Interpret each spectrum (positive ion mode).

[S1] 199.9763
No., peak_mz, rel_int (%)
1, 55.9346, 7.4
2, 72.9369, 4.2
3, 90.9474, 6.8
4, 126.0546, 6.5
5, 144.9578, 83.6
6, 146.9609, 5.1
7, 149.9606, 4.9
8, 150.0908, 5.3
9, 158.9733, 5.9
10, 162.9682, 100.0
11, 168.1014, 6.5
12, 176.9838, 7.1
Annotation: Likely inorganic or metal-containing ion. Estimated probability 0.80. tR 122 s.

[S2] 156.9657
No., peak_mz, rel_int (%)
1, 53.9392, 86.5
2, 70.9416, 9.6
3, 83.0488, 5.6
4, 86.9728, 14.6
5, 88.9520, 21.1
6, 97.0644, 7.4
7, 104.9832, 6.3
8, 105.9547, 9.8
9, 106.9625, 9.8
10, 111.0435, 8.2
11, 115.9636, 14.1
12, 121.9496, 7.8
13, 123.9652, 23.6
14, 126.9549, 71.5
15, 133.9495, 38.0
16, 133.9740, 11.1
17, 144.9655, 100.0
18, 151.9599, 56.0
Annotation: Likely inorganic or metal-containing ion. Estimated probability 0.80. tR 122 s.

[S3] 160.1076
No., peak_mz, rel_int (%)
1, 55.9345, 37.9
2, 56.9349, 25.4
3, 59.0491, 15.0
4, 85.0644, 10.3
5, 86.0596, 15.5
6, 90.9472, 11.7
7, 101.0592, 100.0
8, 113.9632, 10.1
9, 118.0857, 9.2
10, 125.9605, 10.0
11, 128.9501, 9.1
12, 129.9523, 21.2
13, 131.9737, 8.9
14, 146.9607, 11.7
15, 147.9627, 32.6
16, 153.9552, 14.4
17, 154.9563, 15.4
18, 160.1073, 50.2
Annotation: C6H14N3O2+; most likely C6H13N3O2 as [M+H]+. No structure assigned. tR 130 s.

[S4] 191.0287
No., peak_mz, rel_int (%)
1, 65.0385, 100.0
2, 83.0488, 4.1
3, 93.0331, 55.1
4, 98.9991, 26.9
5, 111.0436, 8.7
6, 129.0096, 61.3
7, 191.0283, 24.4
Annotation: Tentative formulas, best first: C7H12O2PS+, score 0.15. Small ions: 65.0385 C5H5+. tR 131 s.

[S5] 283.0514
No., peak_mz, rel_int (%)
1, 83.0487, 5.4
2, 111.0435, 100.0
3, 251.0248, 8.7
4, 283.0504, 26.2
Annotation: Tentative formulas, best first: C17H12ClO2+, score 0.71. Assuming C17H12ClO2+: main product ions: 251.0248 C16H8ClO+, 111.0435 C6H7O2+, 83.0487 C5H7O+. tR 131 s.

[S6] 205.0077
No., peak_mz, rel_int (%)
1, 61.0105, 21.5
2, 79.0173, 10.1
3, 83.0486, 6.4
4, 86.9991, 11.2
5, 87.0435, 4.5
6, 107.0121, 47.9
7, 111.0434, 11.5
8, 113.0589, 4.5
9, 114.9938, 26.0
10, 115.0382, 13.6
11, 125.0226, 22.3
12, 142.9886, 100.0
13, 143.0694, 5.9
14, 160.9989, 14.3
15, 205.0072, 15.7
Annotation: Reads as calcium adduct ion (CaC5H11NO3S+). Estimated probability 0.60. tR 133 s.

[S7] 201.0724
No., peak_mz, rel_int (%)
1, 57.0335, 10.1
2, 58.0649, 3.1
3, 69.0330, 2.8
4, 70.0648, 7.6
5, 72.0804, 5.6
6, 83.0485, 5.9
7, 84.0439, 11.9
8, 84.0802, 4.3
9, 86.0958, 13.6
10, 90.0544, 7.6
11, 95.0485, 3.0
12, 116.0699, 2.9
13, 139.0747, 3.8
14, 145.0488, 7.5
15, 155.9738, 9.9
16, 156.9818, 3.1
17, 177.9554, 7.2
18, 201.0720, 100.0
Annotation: Small ions: 90.0544 C3H8NO2+, 84.0439 C4H6NO+, 70.0648 C4H8N+, 57.0335 C3H5O+. Possible markers: 84.0439 (glutamate or glutamine fragment), 70.0648 (proline immonium). tR 135 s.

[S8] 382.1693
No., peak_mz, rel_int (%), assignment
1, 60.0443, 26.0, C2H6NO+
2, 84.0438, 27.1, C4H6NO+
3, 88.0750, 16.0, C4H10NO+
4, 96.0437, 14.8, C5H6NO+
5, 98.0594, 39.3, C5H8NO+
6, 99.0433, 17.9, C5H7O2+
7, 100.0749, 29.2, C5H10NO+
8, 110.0595, 20.8, C6H8NO+
9, 111.0433, 33.0, C6H7O2+
10, 126.0542, 88.0, C6H8NO2+
11, 138.0540, 100.0, C7H8NO2+
12, 144.0646, 66.9, C6H10NO3+
13, 160.0958, 22.4, C7H14NO3+
14, 168.0646, 45.0, C8H10NO3+
15, 178.1064, 23.4, C7H16NO4+
16, 186.0749, 66.6, C8H12NO4+
17, 190.1060, 80.4, C8H16NO4+
18, 204.0853, 85.8, C8H14NO5+
Annotation: Tentatively alpha-Fucp-(1->3)-GlcpNAcOMe, COC1OC(CO)C(O)C(OC2OC(C)C(O)C(O)C2O)C1NC(C)=O or a related isomer (C15H27NO10, [M+H]+). Class: Organooxygen compounds. Estimated probability 0.50. tR 136 s.

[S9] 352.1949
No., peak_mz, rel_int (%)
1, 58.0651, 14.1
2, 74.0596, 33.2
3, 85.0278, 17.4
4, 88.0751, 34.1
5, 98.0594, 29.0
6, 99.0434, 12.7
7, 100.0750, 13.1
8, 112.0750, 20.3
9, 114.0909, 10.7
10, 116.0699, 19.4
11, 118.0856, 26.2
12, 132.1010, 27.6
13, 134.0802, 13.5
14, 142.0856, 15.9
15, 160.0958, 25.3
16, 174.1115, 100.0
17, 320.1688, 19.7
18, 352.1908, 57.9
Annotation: Tentative formulas, best first: C15H30NO8+, score 0.90. Assuming C15H30NO8+: assigned ions: 320.1688 C14H26NO7+, 174.1115 C8H16NO3+, 160.0958 C7H14NO3+, 142.0856 C7H12NO2+, 134.0802 C5H12NO3+, 132.1010 C6H14NO2+, 118.0856 C5H12NO2+, 116.0699 C5H10NO2+, 114.0909 C6H12NO+, 112.0750 C6H10NO+, 100.0750 C5H10NO+, 99.0434 C5H7O2+, 98.0594 C5H8NO+, 88.0751 C4H10NO+, 85.0278 C4H5O2+, 74.0596 C3H8NO+, 58.0651 C3H8N+. Mass differences fit CH4O to 320.1688. tR 137 s.

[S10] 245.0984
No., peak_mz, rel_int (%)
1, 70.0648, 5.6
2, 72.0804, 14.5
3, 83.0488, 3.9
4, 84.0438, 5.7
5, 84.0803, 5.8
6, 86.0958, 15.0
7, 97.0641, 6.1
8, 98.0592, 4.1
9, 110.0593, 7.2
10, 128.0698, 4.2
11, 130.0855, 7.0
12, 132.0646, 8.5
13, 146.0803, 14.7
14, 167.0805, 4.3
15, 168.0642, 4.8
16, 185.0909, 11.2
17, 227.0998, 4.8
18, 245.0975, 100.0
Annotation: Small ions: 86.0958 C5H12N+, 84.0803 C5H10N+, 84.0438 C4H6NO+. Possible markers: 86.0958 (leucine or isoleucine immonium), 84.0803 (lysine or pipecolate immonium), 84.0438 (glutamate or glutamine fragment). tR 137 s.

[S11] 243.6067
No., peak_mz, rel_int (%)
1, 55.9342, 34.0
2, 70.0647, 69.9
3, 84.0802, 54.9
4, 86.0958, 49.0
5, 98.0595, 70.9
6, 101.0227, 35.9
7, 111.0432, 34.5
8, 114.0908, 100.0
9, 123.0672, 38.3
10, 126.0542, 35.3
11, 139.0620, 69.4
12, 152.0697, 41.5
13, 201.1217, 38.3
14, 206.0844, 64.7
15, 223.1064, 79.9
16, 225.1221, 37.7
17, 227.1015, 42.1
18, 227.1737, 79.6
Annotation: Unassigned. tR 137 s.

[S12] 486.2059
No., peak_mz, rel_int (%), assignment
1, 149.0701, 6.7, C8H9N2O+
2, 163.0856, 14.6, C9H11N2O+
3, 208.0831, 11.1, C10H12N2O3+•
4, 221.0910, 5.0, C11H13N2O3+
5, 223.1063, 100.0, C11H15N2O3+
6, 227.1013, 8.7, C10H15N2O4+
7, 241.1167, 13.7, C11H17N2O4+
8, 259.1273, 14.3, C11H19N2O5+
9, 386.1891, 6.6, 
10, 450.1849, 7.2, C21H28N3O8+ (loss of 2 H2O)
11, 453.1712, 5.9, 
12, 468.1950, 51.8, C21H30N3O9+ (loss of H2O)
13, 486.2060, 53.6, C21H32N3O10+ precursor
Annotation: Best ion formula, uncertain: C21H32N3O10+. Estimated probability 0.59. tR 138 s.

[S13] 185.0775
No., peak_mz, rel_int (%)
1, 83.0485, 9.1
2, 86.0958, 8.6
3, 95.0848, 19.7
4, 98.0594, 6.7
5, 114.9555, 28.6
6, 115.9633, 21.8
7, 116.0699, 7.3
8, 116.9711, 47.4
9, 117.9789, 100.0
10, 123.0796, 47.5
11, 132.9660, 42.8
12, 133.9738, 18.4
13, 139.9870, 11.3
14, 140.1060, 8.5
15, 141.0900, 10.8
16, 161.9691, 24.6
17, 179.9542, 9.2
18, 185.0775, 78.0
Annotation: Small ions: 116.0699 C5H10NO2+. tR 139 s.

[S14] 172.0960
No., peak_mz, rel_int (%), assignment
1, 55.0542, 4.2, C4H7+
2, 57.0335, 6.6, C3H5O+
3, 69.0332, 12.9, C4H5O+
4, 85.0642, 19.7, C5H9O+ (loss of C3H5NO2)
5, 89.9393, 14.6, 
6, 95.0485, 6.8, C6H7O+ (loss of C2H7NO2)
7, 96.0437, 92.0, C5H6NO+ (loss of C3H8O2)
8, 98.0594, 10.3, C5H8NO+ (loss of C3H6O2)
9, 107.9497, 13.7, 
10, 110.0594, 11.7, C6H8NO+ (loss of C2H6O2)
11, 112.0750, 5.0, C6H10NO+ (loss of C2H4O2)
12, 113.0590, 72.3, C6H9O2+ (loss of C2H5NO)
13, 125.9602, 16.1, 
14, 130.9656, 21.3, 
15, 131.0695, 5.2, C6H11O3+ (loss of C2H3N)
16, 148.9760, 82.9, 
17, 154.0852, 30.3, C8H12NO2+ (loss of H2O)
18, 172.0957, 100.0, C8H14NO3+ precursor
Annotation: Best ion formula, uncertain: C8H14NO3+. Estimated probability 0.62. tR 140 s.

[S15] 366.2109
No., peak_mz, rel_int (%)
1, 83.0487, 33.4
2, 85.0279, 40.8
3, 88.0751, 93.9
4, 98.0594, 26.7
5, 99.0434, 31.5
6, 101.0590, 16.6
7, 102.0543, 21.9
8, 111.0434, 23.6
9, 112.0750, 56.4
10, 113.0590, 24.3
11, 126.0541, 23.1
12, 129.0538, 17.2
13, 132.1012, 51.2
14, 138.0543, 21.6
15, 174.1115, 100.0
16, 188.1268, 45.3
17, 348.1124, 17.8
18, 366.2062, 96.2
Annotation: Tentative formulas, best first: C16H32NO8+, score 0.74. Assuming C16H32NO8+: fragment formulas: 188.1268 C9H18NO3+, 174.1115 C8H16NO3+, 129.0538 C6H9O3+, 113.0590 C6H9O2+, 111.0434 C6H7O2+, 101.0590 C5H9O2+, 99.0434 C5H7O2+, 85.0279 C4H5O2+, 83.0487 C5H7O+. tR 141 s.

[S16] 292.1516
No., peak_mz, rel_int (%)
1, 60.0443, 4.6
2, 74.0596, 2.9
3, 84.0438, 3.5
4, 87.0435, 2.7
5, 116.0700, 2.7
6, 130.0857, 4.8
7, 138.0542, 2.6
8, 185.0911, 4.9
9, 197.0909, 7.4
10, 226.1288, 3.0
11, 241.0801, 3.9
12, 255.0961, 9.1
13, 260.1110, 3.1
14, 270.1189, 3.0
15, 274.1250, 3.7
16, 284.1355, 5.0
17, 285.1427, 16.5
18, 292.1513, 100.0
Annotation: Best ion formula, uncertain: C16H22NO4+. This scan alone may not settle the call. tR 141 s.

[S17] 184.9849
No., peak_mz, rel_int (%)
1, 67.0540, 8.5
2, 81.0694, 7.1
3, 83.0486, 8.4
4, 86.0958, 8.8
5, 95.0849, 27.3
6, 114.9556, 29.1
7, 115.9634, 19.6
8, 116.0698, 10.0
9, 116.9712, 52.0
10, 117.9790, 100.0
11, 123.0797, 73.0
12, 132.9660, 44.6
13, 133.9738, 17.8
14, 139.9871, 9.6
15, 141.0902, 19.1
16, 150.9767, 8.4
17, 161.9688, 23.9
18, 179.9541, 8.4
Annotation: Likely inorganic or metal-containing ion. Estimated probability 0.80. tR 143 s.

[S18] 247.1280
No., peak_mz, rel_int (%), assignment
1, 55.0542, 4.6, C4H7+
2, 70.0648, 4.3, C4H8N+
3, 72.0804, 100.0, C4H10N+
4, 84.0439, 44.4, C4H6NO+
5, 84.0802, 4.6, C5H10N+
6, 85.0277, 4.3, C4H5O2+
7, 102.0547, 4.8, C4H8NO2+
8, 104.0700, 4.5, C4H10NO2+
9, 118.0855, 77.2, C5H12NO2+
10, 128.0697, 4.5, C6H10NO2+
11, 130.0492, 17.1, C5H8NO3+
12, 138.0545, 4.2, C7H8NO2+
13, 142.0853, 5.6, C7H12NO2+
14, 156.1014, 6.3, C8H14NO2+ (loss of C2H5NO3)
15, 170.0800, 34.5, C8H12NO3+ (loss of C2H7NO2)
16, 184.0959, 24.7, C9H14NO3+ (loss of CH5NO2)
17, 230.1003, 17.7, C10H16NO5+ (loss of NH3)
18, 232.1227, 9.1, 
Annotation: [M+H]+ of C10H18N2O5; best candidate, uncertain: gamma-glutamylvaline, CC(C)C(NC(=O)CCC(N)C(=O)O)C(=O)O. Class: Carboxylic acids and derivatives. Estimated probability 0.68. tR 144 s.
Chance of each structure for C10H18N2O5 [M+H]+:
- gamma-glutamylvaline, CC(C)C(NC(=O)CCC(N)C(=O)O)C(=O)O (68%)
- 2-amino-5-[[(1S)-1-carboxybutyl]amino]-5-oxopentanoic acid, CCCC(NC(=O)CCC(N)C(=O)O)C(=O)O (4%)
- something else (28%)

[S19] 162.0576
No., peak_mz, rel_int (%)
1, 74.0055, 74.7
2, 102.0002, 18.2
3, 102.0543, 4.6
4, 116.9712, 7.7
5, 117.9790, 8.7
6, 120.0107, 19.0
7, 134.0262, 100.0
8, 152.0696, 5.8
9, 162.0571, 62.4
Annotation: Tentative formulas, best first: C6H12NO2S+, score 0.83. Assuming C6H12NO2S+: fragments: 134.0262 C4H8NO2S+, 120.0107 C3H6NO2S+, 102.0543 C4H8NO2+, 102.0002 C3H4NOS+, 74.0055 C2H4NS+. Mass differences fit C2H4 to 134.0262, C3H6 to 120.0107. tR 145 s.

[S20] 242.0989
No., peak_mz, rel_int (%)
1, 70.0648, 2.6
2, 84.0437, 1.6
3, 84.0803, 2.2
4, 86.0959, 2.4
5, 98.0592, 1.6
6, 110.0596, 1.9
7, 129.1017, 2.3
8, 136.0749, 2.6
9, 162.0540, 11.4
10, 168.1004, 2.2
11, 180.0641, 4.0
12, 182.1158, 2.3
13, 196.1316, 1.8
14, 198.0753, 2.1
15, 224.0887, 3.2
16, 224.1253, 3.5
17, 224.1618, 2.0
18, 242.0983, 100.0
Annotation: Best ion formula, uncertain: C9H17NNaO5+. tR 146 s.

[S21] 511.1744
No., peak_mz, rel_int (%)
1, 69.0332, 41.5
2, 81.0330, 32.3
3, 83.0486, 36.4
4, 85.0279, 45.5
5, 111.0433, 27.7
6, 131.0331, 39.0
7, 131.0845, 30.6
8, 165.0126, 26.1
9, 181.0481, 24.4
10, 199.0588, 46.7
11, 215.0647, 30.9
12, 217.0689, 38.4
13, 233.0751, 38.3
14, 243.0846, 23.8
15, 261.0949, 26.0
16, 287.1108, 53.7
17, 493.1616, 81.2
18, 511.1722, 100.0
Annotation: Tentative formulas, best first: C23H31N2O9S+, score 0.13. Mass differences fit H2O to 493.1616. Small ions: 131.0845 C10H11+, 85.0279 C4H5O2+. tR 152 s.

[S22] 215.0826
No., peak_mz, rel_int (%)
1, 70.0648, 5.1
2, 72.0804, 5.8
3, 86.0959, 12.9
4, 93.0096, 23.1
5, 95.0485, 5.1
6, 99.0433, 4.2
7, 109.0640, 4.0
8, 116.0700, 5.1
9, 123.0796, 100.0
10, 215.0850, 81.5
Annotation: Small ions: 116.0700 C5H10NO2+, 86.0959 C5H12N+, 72.0804 C4H10N+, 70.0648 C4H8N+. tR 153 s.

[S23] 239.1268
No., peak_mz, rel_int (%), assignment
1, 75.0436, 4.8, C3H7O2+
2, 83.0486, 5.3, C5H7O+
3, 85.0278, 17.2, C4H5O2+
4, 103.0385, 4.3, C4H7O3+
5, 117.0539, 87.3, C5H9O3+
6, 123.0796, 100.0, C8H11O+
7, 207.0755, 5.4, 
8, 221.0908, 6.0, 
9, 221.1154, 4.2, C13H17O3+ (loss of H2O)
Annotation: C13H19O4+; most likely C13H18O4 as [M+H]+. No structure assigned. Estimated probability 0.84. tR 153 s.

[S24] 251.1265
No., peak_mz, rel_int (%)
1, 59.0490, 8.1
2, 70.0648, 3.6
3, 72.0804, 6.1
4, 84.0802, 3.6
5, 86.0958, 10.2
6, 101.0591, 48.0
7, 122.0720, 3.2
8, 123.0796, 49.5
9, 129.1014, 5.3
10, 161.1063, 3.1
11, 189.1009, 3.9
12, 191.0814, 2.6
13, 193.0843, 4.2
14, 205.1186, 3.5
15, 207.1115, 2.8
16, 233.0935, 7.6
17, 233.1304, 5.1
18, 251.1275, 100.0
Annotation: Small ions: 161.1063 C10H13N2+, 86.0958 C5H12N+, 84.0802 C5H10N+, 72.0804 C4H10N+, 70.0648 C4H8N+, 59.0490 C3H7O+. Possible markers: 86.0958 (leucine or isoleucine immonium). tR 154 s.

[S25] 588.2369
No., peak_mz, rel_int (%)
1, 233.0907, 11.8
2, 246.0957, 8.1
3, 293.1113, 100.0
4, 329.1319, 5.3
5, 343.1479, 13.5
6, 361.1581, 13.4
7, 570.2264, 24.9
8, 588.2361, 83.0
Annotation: Tentative formulas, best first: C29H38N3O8S+, score 0.23. Mass differences fit H2O to 570.2264. tR 159 s.

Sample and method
Source given for the study: environmental samples
Material: algae extract 5% in marine DOM
Extract: PPL solid-phase extraction
Method: laboratory 16
Dataset: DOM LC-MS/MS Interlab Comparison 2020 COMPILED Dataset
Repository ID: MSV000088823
